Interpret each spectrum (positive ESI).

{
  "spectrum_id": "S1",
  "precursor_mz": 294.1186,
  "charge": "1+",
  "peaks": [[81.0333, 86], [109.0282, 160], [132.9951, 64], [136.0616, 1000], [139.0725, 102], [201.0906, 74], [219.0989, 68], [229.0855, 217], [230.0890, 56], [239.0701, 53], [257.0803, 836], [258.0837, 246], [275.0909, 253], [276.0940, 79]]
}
Ion formula probably C12H16N5O4+. RT 42 s.

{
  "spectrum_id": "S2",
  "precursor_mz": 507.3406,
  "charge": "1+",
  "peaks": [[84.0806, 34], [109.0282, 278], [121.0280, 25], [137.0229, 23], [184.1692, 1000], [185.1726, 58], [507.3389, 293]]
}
Formula candidates: C28H47N2O6+ (91% of fragment height). Under C28H47N2O6+: fragments: 184.1692 C11H22NO+, 109.0282 C6H5O2+. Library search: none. RT 42 s.

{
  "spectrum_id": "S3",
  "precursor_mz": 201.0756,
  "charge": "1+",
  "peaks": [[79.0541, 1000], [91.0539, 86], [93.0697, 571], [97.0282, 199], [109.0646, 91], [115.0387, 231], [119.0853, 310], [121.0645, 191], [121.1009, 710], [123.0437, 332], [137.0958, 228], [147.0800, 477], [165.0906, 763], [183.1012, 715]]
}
Ion formula probably C9H13O5+. This scan alone may not settle the call. RT 45 s.

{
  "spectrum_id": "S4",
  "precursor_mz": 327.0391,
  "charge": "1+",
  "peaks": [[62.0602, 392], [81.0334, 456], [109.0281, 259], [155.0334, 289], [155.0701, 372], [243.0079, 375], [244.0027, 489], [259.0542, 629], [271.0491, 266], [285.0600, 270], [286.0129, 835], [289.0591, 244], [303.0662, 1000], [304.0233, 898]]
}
Fragments with one fitting formula: 155.0701 C8H11O3+, 109.0281 C6H5O2+, 81.0334 C5H5O+, 62.0602 C2H8NO+. No confident formula. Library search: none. RT 55 s.

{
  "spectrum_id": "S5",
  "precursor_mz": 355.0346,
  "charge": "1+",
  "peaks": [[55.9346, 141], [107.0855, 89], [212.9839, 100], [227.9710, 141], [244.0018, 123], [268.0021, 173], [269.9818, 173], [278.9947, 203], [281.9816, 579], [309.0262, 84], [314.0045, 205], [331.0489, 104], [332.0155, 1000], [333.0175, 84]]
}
Likely metal adduct ion. Estimated probability 0.53. RT 55 s.

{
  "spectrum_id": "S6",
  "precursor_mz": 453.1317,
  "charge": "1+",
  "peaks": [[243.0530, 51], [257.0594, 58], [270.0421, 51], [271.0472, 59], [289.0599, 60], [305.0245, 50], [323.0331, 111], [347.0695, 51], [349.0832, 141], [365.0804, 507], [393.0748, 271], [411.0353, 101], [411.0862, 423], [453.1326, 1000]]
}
Neutral losses: C3H6 to 411.0862. No confident formula. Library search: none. RT 57 s.

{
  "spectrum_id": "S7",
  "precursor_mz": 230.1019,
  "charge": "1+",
  "peaks": [[67.0542, 753, "C5H7+"], [70.0651, 536, "C4H8N+"], [72.0807, 657, "C4H10N+"], [81.0698, 521, "C6H9+"], [86.0962, 686, "C5H12N+"], [105.0697, 487, "C8H9+"], [109.1009, 879, "C8H13+"], [116.0703, 1000, "C5H10NO2+"], [125.0594, 583, "C7H9O2+"], [151.0737, 946], [153.0543, 553, "C8H9O3+ (C2H7NO2 lost)"], [185.0121, 604], [195.0648, 538, "C10H11O4+ (H2O + NH3 lost)"], [213.0753, 655, "C10H13O5+ (NH3 lost)"]]
}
Ion formula probably C10H16NO5+. Estimated probability 0.83. RT 62 s.

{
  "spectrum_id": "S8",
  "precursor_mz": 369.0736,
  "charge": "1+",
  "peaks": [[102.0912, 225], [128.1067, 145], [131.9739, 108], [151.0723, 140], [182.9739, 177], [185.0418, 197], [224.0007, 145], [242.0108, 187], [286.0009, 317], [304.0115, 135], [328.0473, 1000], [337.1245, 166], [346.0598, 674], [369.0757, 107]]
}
Fragments with one fitting formula: 128.1067 C7H14NO+, 102.0912 C5H12NO+. No confident formula. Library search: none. RT 62 s.

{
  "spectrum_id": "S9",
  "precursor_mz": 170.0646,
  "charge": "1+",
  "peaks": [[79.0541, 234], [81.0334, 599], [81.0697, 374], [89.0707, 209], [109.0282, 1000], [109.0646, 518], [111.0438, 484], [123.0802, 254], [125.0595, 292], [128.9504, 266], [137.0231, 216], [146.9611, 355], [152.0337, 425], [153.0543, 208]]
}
Fragments with one fitting formula: 123.0802 C8H11O+, 109.0646 C7H9O+, 81.0697 C6H9+, 81.0334 C5H5O+, 79.0541 C6H7+. No confident formula. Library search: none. RT 70 s.

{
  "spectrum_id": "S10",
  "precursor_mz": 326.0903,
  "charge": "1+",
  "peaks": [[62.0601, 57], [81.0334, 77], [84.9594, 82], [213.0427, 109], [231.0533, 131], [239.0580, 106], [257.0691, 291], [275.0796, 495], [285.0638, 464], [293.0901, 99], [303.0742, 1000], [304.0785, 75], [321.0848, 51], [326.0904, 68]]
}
Fragments with one fitting formula: 81.0334 C5H5O+, 62.0601 C2H8NO+. No confident formula. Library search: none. RT 78 s.

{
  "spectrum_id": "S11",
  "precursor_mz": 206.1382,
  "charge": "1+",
  "peaks": [[57.0700, 72, "C4H9+"], [99.0802, 330, "C6H11O+"], [107.0854, 58, "C8H11+ (CH9NO4 lost)"], [109.0646, 221, "C7H9O+ (C2H11NO3 lost)"], [111.0439, 98, "C6H7O2+ (C3H13NO2 lost)"], [117.0907, 133, "C6H13O2+ (C3H7NO2 lost)"], [125.0959, 114, "C8H13O+ (CH7NO3 lost)"], [127.0751, 1000, "C7H11O2+ (C2H9NO2 lost)"], [143.1063, 74, "C8H15O2+ (CH5NO2 lost)"], [145.0856, 894, "C7H13O3+ (C2H7NO lost)"], [147.0803, 59], [153.0909, 67, "C9H13O2+ (2 H2O + NH3 lost)"], [165.0908, 188], [188.0339, 288]]
}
Likely formula C9H16O4 ([M+NH4]+, ion C9H20NO4+). Estimated probability 0.84. RT 81 s.

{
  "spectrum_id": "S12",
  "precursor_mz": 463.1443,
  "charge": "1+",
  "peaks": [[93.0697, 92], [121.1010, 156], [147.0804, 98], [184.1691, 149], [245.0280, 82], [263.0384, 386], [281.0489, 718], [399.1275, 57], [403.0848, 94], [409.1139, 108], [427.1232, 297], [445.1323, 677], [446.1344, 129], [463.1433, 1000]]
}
Neutral losses: 2 H2O to 427.1232, 3 H2O to 409.1139. Fragments with one fitting formula: 93.0697 C7H9+. No confident formula. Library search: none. RT 82 s.

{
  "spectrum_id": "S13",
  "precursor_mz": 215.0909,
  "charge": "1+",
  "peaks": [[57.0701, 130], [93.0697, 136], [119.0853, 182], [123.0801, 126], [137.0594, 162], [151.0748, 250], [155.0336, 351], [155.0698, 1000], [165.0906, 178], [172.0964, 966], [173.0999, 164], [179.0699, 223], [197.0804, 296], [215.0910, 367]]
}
Neutral losses: H2O to 197.0804, 2 H2O to 179.0699, C2H4O2 to 155.0698, CH2O2 + H2O to 151.0748. Fragments with one fitting formula: 155.0698 C8H11O3+, 155.0336 C7H7O4+, 123.0801 C8H11O+, 93.0697 C7H9+, 57.0701 C4H9+. No confident formula. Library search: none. RT 93 s.

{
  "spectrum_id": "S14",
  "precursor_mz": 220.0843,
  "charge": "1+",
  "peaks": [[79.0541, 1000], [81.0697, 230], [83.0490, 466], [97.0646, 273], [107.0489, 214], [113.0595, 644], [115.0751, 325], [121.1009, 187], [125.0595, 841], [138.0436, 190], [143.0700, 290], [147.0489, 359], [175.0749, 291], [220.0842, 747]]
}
Fragments with one fitting formula: 143.0700 C7H11O3+, 125.0595 C7H9O2+, 115.0751 C6H11O2+, 113.0595 C6H9O2+, 97.0646 C6H9O+, 83.0490 C5H7O+, 81.0697 C6H9+, 79.0541 C6H7+. No confident formula. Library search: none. RT 94 s.

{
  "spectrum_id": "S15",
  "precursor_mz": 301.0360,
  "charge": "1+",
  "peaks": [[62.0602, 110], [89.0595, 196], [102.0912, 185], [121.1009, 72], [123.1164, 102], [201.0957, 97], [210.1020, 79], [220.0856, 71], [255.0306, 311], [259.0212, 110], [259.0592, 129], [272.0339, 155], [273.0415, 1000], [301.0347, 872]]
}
Neutral losses: CO to 273.0415, CH2O2 to 255.0306. Fragments with one fitting formula: 89.0595 C4H9O2+, 62.0602 C2H8NO+. No confident formula. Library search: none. RT 96 s.

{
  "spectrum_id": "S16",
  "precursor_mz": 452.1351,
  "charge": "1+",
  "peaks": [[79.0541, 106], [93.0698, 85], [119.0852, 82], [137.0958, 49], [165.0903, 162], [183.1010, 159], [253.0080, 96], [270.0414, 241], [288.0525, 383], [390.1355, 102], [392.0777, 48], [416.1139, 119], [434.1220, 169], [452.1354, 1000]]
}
Neutral losses: 2 H2O to 416.1139. Fragments with one fitting formula: 137.0958 C9H13O+, 119.0852 C9H11+, 93.0698 C7H9+, 79.0541 C6H7+. No confident formula. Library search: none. RT 98 s.

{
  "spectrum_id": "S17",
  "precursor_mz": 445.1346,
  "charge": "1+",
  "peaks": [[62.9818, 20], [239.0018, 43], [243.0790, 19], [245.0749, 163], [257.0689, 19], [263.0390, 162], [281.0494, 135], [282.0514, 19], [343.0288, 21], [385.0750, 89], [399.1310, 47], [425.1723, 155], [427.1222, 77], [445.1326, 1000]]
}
No confident formula. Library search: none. RT 100 s.

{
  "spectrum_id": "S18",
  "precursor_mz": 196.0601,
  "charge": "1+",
  "peaks": [[81.0333, 330, "C5H5O+"], [81.0697, 376, "C6H9+"], [95.0489, 122, "C6H7O+"], [109.0282, 260, "C6H5O2+ (C3H5NO2 lost)"], [109.0645, 409, "C7H9O+ (C2HNO3 lost)"], [133.0645, 146], [136.0390, 118, "C7H6NO2+ (C2H4O2 lost)"], [137.0594, 1000, "C8H9O2+ (CHNO2 lost)"], [150.0909, 167], [151.0750, 165], [155.0335, 160, "C7H7O4+ (C2H3N lost)"], [165.0880, 156], [178.0858, 568], [179.0698, 132]]
}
Likely formula C9H9NO4 ([M+H]+, ion C9H10NO4+). This scan alone may not settle the call. Estimated probability 0.87. RT 102 s.

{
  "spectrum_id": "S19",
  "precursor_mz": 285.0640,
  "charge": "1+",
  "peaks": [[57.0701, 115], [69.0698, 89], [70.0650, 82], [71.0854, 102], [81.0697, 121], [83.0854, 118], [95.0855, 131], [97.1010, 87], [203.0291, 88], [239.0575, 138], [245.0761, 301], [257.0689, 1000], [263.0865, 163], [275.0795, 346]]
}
Neutral losses: CO to 257.0689. Fragments with one fitting formula: 97.1010 C7H13+, 95.0855 C7H11+, 83.0854 C6H11+, 81.0697 C6H9+, 71.0854 C5H11+, 70.0650 C4H8N+, 69.0698 C5H9+, 57.0701 C4H9+. No confident formula. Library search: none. RT 103 s.

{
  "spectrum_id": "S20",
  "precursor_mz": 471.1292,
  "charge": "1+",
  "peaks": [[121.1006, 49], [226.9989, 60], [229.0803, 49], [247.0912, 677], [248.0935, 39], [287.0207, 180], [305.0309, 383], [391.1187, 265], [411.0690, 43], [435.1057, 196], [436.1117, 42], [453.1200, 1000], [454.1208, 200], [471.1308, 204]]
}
Neutral losses: H2O to 453.1200. Formula candidates: C20H22F3N4O4S+ (88% of fragment height). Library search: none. RT 112 s.

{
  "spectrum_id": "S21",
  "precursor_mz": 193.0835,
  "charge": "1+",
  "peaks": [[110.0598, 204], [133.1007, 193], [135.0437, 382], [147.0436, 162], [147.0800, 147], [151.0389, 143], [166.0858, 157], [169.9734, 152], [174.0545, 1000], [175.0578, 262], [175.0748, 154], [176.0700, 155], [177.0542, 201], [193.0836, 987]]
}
Ion formula probably C9H14NaO3+. This ion alone may not settle the call. RT 119 s.

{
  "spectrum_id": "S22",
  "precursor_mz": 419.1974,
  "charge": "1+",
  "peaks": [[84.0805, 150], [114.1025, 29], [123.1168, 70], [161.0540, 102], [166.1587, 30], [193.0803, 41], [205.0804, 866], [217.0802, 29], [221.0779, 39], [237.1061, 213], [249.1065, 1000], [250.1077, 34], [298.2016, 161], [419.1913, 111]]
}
Fragments with one fitting formula: 123.1168 C9H15+, 84.0805 C5H10N+. No confident formula. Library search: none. RT 126 s.

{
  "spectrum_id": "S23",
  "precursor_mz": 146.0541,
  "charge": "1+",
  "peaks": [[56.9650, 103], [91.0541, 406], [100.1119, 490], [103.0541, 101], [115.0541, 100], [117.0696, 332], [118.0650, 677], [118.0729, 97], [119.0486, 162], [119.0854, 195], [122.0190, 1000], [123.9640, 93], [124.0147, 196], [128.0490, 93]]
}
No confident formula. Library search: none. RT 128 s.

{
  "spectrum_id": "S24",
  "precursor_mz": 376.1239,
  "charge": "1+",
  "peaks": [[81.0334, 865, "C5H5O+"], [109.0279, 28], [127.0388, 23], [141.0543, 1000, "C7H9O3+"], [142.0577, 49], [155.0337, 75, "C7H7O4+"], [161.0541, 74], [205.0818, 24], [215.0550, 165, "C9H11O6+"], [249.1069, 23], [285.0695, 27], [315.0799, 96], [316.0818, 29], [335.1647, 172]]
}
Likely formula C15H18O10 ([M+NH4]+, ion C15H22NO10+). Estimated probability 0.84. RT 129 s.

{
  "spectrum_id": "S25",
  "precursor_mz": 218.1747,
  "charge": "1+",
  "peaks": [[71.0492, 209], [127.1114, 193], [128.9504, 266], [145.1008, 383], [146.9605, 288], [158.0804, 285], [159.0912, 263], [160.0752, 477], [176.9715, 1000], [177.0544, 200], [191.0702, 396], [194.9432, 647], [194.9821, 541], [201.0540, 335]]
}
Likely formula C11H20O3 ([M+NH4]+, ion C11H24NO3+). Much of the strong signal is not assigned to this ion. RT 138 s.

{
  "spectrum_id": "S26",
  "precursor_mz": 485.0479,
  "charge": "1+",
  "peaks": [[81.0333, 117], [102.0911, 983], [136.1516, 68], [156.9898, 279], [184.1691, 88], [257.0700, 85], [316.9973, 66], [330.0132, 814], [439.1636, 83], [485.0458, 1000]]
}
Fragments with one fitting formula: 102.0911 C5H12NO+, 81.0333 C5H5O+. No confident formula. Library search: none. RT 139 s.

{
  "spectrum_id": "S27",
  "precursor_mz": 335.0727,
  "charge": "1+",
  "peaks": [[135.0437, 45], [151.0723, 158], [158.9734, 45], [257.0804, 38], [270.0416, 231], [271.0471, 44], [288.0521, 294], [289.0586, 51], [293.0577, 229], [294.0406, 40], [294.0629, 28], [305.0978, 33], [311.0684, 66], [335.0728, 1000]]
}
Ion formula probably C14H16NaO8+. This ion alone may not settle the call. RT 153 s.

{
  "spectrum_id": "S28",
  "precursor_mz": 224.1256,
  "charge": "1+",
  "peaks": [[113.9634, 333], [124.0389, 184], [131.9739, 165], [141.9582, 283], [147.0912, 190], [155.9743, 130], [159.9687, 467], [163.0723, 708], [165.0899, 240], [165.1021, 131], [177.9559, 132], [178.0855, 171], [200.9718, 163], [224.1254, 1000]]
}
The ion is C10H19NNaO3+. This ion alone may not settle the call. RT 157 s.

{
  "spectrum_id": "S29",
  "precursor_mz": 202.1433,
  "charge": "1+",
  "peaks": [[79.0541, 525, "C6H7+"], [83.0853, 654, "C6H11+"], [93.0697, 418, "C7H9+"], [118.1223, 317, "C6H16NO+ (C4H4O2 lost)"], [119.0853, 400, "C9H11+ (CH9NO3 lost)"], [121.1008, 326], [137.0958, 474, "C9H13O+ (CH7NO2 lost)"], [147.0801, 314], [155.1063, 368, "C9H15O2+ (CH5NO lost)"], [165.0906, 1000], [166.0939, 582], [183.1012, 584], [184.1055, 374], [184.1326, 808, "C10H18NO2+ (H2O lost)"]]
}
The ion is C10H20NO3+. Estimated probability 0.97. RT 158 s.

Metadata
Species: Alternaria
Acquired on: Q Exactive
Preparation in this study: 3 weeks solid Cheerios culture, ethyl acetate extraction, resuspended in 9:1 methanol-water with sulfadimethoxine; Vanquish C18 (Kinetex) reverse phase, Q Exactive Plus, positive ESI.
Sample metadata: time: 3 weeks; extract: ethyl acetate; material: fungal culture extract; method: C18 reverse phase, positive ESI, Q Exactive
Data set: Chemical and Genetic Fungal Diversity
MassIVE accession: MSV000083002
